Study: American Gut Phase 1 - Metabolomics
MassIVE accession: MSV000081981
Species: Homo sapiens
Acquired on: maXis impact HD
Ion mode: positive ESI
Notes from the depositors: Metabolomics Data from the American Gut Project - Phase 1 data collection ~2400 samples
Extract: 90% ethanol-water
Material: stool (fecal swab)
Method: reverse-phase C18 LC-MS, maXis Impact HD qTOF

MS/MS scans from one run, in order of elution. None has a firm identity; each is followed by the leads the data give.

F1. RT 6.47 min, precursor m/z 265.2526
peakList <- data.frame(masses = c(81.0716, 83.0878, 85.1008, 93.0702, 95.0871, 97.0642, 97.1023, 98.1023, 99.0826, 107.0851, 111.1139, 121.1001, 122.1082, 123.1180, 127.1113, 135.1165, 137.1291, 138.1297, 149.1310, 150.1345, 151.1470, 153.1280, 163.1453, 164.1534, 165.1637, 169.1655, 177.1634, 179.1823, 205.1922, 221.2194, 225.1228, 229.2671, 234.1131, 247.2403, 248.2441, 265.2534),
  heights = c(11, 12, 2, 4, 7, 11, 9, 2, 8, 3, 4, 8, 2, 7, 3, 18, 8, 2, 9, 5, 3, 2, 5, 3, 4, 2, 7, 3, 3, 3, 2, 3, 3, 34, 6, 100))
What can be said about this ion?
Ion formula C18H33O+; adduct and structure open.

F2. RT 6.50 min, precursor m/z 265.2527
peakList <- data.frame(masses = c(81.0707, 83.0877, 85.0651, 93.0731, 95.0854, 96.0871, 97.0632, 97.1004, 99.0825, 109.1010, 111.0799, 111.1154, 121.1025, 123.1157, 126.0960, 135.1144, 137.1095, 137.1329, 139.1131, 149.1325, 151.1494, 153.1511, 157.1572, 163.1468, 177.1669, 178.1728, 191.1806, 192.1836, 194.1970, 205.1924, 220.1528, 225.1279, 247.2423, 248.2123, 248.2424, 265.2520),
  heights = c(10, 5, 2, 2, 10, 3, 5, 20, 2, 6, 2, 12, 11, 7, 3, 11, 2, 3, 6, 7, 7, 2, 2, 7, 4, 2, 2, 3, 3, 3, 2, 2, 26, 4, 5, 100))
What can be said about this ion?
Ion formula C18H33O+; adduct and structure open. A better scan would help confirm this.

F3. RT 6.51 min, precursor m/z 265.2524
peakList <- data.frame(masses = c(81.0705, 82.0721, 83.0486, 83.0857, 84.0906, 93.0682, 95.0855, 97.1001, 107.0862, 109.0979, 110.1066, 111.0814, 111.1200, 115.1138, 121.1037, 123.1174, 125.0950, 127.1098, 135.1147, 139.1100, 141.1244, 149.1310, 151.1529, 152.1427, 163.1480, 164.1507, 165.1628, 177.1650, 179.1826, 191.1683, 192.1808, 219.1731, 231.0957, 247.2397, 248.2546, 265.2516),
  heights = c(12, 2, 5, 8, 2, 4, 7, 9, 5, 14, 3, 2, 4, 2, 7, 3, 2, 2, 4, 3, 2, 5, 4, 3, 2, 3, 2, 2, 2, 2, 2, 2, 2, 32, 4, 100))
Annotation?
Ion formula C18H33O+; adduct and structure open. A better scan would help confirm this.

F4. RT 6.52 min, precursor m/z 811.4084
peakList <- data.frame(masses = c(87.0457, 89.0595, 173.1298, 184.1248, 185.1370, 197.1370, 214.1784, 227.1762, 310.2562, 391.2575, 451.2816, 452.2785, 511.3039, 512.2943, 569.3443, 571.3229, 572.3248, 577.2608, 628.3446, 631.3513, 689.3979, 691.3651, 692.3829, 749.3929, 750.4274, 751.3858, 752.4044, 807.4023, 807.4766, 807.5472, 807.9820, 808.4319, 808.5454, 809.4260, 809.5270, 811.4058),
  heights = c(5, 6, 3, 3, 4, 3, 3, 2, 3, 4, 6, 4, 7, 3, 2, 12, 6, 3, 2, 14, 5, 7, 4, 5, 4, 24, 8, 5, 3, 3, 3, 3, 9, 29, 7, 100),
  annotation = c(NA, "C4H9O2+", NA, "C14H16+•", NA, NA, NA, NA, NA, "C25H36NaO2+", "C27H40NaO4+", "C25H40O7+•", "C29H44NaO6+", NA, "C32H50NaO7+", "C31H48NaO8+", NA, "C28H42NaO11+", NA, "C28H55O15+", "C31H61O16+", NA, NA, NA, NA, "C37H60NaO14+ (loss of C2H4O2)", NA, NA, NA, NA, NA, NA, NA, NA, NA, "C39H64NaO16+ precursor"))
Best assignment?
Best ion formula, uncertain: C39H64NaO16+. Estimated probability 0.57.

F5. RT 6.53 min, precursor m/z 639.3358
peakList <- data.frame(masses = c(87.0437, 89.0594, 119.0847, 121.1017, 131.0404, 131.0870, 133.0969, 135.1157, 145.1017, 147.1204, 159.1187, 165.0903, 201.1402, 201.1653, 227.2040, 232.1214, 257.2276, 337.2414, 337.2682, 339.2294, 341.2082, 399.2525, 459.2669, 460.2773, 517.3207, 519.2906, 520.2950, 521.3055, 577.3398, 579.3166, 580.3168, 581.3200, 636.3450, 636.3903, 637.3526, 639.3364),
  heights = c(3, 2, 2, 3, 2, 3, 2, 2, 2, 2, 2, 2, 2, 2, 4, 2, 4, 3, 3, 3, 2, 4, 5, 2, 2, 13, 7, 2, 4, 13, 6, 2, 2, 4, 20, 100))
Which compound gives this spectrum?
Best ion formula, uncertain: C31H52NaO12+. A better scan would help confirm this.

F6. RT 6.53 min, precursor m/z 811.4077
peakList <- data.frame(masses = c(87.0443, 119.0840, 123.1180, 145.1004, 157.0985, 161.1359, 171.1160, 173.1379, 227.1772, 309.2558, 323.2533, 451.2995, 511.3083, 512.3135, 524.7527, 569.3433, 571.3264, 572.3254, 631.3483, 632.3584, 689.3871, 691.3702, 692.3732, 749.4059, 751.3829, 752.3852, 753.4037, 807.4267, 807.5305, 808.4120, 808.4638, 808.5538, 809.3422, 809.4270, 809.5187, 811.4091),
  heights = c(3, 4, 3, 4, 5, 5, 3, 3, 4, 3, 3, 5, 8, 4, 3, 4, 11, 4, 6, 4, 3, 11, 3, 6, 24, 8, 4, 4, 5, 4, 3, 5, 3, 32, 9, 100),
  annotation = c("C4H7O2+", NA, NA, "C11H13+", NA, NA, "C13H15+", NA, NA, NA, "C18H36NaO3+", "C24H44NaO6+", "C24H47O11+", NA, NA, "C32H50NaO7+", "C31H48NaO8+", NA, NA, NA, NA, "C37H55O12+", NA, "C38H62NaO13+ (loss of CH2O3)", "C37H60NaO14+ (loss of C2H4O2)", NA, NA, NA, NA, NA, NA, NA, NA, NA, NA, "C39H64NaO16+ precursor"))
Best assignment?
Best ion formula, uncertain: C39H64NaO16+. Estimated probability 0.57.

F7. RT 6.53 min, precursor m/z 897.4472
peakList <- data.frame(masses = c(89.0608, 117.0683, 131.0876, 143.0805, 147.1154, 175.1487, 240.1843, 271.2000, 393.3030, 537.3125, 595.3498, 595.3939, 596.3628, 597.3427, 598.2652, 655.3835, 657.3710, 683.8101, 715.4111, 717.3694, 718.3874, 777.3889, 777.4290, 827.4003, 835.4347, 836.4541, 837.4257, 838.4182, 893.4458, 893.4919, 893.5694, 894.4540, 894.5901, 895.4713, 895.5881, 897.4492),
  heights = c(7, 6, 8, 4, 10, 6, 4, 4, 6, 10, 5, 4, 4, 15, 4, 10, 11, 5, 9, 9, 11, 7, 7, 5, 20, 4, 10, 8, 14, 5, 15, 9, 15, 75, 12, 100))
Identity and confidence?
Best ion formula, uncertain: C43H70NaO18+. A better scan would help confirm this.

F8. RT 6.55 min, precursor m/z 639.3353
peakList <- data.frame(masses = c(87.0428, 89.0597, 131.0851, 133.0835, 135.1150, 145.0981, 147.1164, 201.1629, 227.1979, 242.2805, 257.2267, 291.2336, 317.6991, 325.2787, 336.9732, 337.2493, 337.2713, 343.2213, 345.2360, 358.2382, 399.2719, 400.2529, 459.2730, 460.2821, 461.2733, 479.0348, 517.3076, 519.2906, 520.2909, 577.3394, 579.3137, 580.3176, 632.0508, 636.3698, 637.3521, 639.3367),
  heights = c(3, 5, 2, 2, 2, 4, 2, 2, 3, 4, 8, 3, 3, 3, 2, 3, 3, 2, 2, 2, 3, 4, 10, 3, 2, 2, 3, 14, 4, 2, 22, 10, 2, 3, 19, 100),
  annotation = c(NA, "C4H9O2+", "C10H11+", NA, NA, NA, "C11H15+", "C15H21+", NA, NA, "C19H29+", NA, NA, NA, NA, "C22H34NaO+", NA, NA, NA, NA, NA, NA, "C25H40NaO6+", NA, NA, NA, NA, "C27H44NaO8+", NA, NA, "C29H48NaO10+ (loss of C2H4O2)", NA, NA, NA, NA, "C31H52NaO12+ precursor"))
What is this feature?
Best ion formula, uncertain: C31H52NaO12+. A better scan would help confirm this. Estimated probability 0.81.

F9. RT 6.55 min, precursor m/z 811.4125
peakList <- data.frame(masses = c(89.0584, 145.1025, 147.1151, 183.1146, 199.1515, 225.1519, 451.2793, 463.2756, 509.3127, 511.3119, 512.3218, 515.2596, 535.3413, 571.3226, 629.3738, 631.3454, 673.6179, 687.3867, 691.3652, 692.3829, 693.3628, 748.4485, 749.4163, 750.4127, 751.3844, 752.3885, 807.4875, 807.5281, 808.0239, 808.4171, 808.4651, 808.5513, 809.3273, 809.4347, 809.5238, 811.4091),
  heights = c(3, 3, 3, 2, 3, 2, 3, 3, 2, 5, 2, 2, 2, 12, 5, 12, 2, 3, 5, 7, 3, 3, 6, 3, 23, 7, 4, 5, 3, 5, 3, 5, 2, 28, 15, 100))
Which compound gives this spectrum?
Best ion formula, uncertain: C41H63O16+. A better scan would help confirm this.

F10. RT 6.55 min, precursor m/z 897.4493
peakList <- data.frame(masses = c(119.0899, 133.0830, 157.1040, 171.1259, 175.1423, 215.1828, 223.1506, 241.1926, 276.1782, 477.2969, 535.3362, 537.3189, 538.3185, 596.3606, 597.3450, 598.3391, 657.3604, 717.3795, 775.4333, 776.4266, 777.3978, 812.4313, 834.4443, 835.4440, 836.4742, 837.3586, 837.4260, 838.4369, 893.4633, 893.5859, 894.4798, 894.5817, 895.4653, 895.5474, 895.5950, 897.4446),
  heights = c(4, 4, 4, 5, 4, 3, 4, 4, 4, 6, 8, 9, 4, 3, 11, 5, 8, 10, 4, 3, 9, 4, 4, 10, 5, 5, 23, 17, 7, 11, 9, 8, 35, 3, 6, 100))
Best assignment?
Best ion formula, uncertain: C43H70NaO18+. A better scan would help confirm this.

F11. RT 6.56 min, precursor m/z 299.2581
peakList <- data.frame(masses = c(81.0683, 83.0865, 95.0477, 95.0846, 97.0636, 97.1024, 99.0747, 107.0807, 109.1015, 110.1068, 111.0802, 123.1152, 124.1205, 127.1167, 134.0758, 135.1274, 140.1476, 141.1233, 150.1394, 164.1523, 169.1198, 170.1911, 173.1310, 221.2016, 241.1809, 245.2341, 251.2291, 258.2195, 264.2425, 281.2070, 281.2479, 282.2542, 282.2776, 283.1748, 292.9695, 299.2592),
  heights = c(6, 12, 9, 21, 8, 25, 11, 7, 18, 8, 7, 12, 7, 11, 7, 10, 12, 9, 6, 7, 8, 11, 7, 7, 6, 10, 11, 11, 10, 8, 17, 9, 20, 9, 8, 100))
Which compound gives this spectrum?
Ion formula C18H35O3+; adduct and structure open.

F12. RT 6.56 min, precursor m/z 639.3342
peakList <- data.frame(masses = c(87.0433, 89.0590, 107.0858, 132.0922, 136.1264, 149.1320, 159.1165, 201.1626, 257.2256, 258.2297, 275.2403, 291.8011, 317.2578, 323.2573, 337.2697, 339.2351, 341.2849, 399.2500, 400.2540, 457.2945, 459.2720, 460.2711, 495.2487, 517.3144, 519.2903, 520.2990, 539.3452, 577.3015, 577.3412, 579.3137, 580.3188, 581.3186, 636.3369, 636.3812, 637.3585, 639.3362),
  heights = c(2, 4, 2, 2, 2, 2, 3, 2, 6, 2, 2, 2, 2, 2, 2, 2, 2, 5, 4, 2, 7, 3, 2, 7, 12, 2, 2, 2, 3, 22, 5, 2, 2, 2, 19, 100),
  annotation = c("C4H7O2+", "C4H9O2+", "C8H11+", NA, NA, "C11H17+", "C12H15+", "C15H21+", "C19H29+", NA, NA, NA, NA, "C20H35O3+", "C19H38NaO3+", "C16H35O7+", "C24H37O+", "C23H36NaO4+", NA, "C28H41O5+", "C25H40NaO6+", NA, NA, NA, "C27H44NaO8+", NA, NA, NA, NA, "C29H48NaO10+ (loss of C2H4O2)", NA, NA, NA, NA, NA, "C31H52NaO12+ precursor"))
What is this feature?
Best ion formula, uncertain: C31H52NaO12+. A better scan would help confirm this. Estimated probability 0.80.

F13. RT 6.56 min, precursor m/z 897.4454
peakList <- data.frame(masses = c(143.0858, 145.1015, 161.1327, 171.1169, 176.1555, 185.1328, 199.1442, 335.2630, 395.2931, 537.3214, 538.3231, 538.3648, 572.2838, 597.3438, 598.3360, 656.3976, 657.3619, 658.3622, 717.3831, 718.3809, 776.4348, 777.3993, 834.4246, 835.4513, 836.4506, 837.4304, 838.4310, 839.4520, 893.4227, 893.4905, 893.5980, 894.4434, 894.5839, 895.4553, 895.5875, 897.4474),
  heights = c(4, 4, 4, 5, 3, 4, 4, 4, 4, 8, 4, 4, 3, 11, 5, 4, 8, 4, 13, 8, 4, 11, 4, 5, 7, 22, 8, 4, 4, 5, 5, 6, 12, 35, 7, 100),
  annotation = c("C11H11+", "C11H13+", "C12H17+", "C13H15+", NA, "C14H17+", NA, NA, NA, "C24H50NaO11+", NA, NA, NA, NA, "C31H50O11+•", NA, NA, NA, "C37H58NaO12+", NA, NA, NA, NA, NA, "C42H69NaO15+•", "C43H65O16+ (loss of H5NaO2)", NA, NA, NA, NA, NA, NA, NA, NA, NA, "C43H70NaO18+ precursor"))
Annotation?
Best ion formula, uncertain: C43H70NaO18+. A better scan would help confirm this. Estimated probability 0.78.

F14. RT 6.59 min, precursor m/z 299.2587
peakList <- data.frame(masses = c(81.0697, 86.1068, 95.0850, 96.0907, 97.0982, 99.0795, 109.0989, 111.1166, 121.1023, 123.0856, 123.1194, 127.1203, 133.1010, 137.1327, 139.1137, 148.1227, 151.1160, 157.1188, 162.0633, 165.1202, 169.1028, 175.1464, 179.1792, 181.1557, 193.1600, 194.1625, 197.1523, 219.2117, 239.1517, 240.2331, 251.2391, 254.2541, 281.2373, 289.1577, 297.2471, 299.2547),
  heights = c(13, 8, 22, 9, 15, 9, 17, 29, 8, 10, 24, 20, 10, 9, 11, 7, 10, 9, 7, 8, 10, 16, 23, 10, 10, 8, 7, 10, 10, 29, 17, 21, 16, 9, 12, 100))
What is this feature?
Small ions: 137.1327 C10H17+, 111.1166 C8H15+, 95.0850 C7H11+, 81.0697 C6H9+. No confident formula. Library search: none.

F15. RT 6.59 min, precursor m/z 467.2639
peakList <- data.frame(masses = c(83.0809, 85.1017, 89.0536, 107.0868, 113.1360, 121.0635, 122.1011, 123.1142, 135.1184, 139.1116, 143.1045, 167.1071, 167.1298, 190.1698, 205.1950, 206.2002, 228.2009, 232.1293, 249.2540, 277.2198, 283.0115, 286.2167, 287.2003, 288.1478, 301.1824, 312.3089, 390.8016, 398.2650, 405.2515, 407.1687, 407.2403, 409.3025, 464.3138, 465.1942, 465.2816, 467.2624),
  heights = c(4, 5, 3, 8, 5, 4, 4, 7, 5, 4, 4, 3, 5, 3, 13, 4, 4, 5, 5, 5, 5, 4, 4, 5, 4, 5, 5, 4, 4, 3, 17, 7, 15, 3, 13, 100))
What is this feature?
Best ion formula, uncertain: C25H39O8+. A better scan would help confirm this.
